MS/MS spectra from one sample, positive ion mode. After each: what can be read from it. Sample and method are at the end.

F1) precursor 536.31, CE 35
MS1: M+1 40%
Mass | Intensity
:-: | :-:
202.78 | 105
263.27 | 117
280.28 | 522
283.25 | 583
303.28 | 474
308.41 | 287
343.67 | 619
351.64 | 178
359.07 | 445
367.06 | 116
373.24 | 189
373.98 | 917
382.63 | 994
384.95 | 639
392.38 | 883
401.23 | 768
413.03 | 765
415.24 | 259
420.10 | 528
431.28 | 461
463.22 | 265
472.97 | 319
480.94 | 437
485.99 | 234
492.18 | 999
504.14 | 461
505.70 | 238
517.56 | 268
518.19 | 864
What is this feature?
Tentative composition C26H42N5O7+. This spectrum alone may not be enough to confirm it. Observed at 25.8 min.

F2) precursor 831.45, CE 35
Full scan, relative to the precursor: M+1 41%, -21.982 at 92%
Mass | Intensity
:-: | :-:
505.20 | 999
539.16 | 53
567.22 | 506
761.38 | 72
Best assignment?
Tentative composition C43H68NaO14+. This spectrum alone may not be enough to confirm it. Confidence 0.68. Observed at 35.1 min.

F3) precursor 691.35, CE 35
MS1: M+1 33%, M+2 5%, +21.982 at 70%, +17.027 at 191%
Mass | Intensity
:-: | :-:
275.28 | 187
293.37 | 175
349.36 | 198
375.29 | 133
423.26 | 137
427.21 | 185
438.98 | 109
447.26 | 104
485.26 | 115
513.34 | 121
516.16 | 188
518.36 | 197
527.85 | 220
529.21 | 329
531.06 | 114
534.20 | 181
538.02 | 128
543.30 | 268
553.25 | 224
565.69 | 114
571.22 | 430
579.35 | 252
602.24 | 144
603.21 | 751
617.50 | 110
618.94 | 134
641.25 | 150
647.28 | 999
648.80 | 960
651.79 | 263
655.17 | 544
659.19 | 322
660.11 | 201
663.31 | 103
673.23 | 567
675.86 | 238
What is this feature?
Tentative composition C33H55O15+. This spectrum alone may not be enough to confirm it. Observed at 26.7 min.

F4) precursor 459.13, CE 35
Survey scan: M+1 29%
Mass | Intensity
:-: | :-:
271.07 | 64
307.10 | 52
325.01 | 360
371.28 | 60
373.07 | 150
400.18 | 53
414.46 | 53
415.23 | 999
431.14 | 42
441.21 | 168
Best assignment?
Tentative composition C23H23O10+. This spectrum alone may not be enough to confirm it. Observed at 24.9 min.

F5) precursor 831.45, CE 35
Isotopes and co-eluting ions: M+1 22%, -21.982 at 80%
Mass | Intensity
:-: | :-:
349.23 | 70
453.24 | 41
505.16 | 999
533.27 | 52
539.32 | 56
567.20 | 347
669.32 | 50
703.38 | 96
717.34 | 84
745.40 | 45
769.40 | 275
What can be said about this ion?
Tentative composition C43H68NaO14+. This spectrum alone may not be enough to confirm it. Confidence 0.73. Observed at 35.6 min.

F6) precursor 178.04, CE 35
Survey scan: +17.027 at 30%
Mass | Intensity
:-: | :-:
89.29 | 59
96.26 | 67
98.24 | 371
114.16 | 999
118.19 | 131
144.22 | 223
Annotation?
Tentative composition C6H12NOS2+. This spectrum alone may not be enough to confirm it. Observed at 23.6 min.

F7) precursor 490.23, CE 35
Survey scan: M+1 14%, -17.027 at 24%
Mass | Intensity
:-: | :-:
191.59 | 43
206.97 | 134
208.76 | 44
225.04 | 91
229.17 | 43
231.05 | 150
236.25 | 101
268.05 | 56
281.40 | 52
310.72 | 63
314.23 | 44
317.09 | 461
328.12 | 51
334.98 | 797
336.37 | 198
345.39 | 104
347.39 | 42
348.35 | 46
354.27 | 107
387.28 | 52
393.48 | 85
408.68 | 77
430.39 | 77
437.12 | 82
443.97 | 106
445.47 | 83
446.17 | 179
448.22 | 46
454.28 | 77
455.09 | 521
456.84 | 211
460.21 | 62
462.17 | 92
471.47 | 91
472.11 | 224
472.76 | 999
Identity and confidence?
Tentative composition C22H36NO11+. This spectrum alone may not be enough to confirm it. Observed at 23.6 min.

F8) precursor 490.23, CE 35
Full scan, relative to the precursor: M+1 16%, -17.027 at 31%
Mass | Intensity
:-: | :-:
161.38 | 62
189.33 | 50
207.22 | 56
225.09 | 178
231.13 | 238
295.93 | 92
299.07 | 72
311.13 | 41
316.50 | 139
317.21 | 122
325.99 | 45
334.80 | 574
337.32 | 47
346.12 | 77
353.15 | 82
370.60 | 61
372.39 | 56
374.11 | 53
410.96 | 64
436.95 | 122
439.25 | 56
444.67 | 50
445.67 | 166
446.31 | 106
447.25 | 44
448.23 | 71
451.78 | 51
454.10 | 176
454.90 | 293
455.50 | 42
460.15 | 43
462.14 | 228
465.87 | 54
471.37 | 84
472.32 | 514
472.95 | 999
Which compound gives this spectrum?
Tentative composition C22H36NO11+. This spectrum alone may not be enough to confirm it. Observed at 23.7 min.

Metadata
Species named by the depositors: Arabidopsis thaliana
Mass spectrometer: LTQ-FT (Thermo Fisher Scientific)
Sample metadata: isolate: KDRI2022_SE20_AT0001; genotype: wild-type; organism: Arabidopsis thaliana; tissue: leaf
Title: Arabidopsis thaliana leaf metabolite analysis for a software test
